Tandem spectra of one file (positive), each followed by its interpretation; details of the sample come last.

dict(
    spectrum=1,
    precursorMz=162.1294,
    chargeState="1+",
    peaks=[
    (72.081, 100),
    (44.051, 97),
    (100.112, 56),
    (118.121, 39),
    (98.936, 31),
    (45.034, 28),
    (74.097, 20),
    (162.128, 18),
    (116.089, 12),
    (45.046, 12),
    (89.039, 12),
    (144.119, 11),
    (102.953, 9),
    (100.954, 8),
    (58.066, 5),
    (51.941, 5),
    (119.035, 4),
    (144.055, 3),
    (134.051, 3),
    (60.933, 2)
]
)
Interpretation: Precursor loses H2O to 144.119. Small ions: 100.112 C6H14N+, 89.039 C7H5+, 44.051 C2H6N+. No formula scored well. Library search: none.

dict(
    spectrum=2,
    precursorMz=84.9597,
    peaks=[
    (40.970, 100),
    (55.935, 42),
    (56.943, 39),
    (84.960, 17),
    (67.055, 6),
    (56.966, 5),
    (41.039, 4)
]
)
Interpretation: Likely inorganic or metal-containing ion.

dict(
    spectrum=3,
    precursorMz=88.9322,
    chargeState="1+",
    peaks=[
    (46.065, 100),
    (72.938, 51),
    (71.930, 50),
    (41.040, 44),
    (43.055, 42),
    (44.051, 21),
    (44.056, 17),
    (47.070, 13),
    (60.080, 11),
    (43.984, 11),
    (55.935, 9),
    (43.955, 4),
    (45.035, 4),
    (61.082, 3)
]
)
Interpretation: Probably not a sample metabolite as such: iron adduct ion, FeHO2+.

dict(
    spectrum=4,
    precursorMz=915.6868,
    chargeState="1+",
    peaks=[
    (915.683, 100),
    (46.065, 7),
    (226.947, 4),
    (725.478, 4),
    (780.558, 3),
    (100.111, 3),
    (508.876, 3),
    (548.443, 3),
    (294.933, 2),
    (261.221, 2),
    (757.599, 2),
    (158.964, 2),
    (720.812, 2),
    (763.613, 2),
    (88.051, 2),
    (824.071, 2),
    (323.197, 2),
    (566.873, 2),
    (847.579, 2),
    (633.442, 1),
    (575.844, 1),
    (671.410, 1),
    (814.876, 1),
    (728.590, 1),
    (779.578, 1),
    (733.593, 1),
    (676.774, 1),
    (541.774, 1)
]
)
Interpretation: Small ions: 100.111 C6H14N+, 46.065 C2H8N+. No formula scored well. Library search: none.

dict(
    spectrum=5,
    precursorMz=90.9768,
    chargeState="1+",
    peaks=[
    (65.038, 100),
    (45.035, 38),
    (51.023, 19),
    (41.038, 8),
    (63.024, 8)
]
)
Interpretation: No formula scored well. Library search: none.

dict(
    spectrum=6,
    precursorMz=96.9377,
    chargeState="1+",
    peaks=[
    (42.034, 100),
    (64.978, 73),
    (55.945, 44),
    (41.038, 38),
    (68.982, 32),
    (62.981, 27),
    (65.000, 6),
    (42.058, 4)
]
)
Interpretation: No formula scored well. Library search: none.

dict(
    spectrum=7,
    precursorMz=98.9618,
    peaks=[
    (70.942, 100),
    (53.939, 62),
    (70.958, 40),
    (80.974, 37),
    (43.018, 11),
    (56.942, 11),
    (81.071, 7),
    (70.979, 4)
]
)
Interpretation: Likely inorganic or metal-containing ion.

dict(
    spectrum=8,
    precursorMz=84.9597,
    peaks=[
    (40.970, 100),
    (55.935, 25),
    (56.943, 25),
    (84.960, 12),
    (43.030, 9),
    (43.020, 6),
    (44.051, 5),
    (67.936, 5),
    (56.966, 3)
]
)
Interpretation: Likely inorganic or metal-containing ion.

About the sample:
Species: Homo sapiens
Mass spectrometer: 6545 Q-TOF LC/MS
Data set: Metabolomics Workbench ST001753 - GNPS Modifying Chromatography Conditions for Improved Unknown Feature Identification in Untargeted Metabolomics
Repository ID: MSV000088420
